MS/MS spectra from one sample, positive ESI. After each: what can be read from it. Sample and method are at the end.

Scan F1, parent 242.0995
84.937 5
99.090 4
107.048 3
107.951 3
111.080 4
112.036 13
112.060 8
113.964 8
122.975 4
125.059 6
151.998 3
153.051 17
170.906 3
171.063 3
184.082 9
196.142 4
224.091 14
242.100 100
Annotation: Tentative composition C9H17NNaO5+.

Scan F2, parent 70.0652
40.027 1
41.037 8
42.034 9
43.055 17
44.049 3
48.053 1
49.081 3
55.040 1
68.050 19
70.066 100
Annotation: Likely formula C4H7N ([M+H]+, ion C4H8N+). (p = 0.88).
Peak assignments: m/z 42.034 C2H4N+ (loss of C2H4); m/z 43.055 C3H7+ (loss of HCN); m/z 44.049 C2H6N+ (loss of C2H2); m/z 70.066 C4H8N+ precursor

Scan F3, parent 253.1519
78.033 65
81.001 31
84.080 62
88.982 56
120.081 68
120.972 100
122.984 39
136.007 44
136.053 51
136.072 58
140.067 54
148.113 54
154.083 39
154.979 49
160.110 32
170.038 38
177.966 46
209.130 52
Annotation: Tentative composition C11H22N2NaO3+. The call may need more than this one scan.

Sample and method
Source: Homo sapiens
Acquired on: 6545 Q-TOF LC/MS
Study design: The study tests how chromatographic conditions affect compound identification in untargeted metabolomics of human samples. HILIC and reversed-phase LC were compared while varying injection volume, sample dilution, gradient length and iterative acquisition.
Sample: dose: 20 uL injection
Title: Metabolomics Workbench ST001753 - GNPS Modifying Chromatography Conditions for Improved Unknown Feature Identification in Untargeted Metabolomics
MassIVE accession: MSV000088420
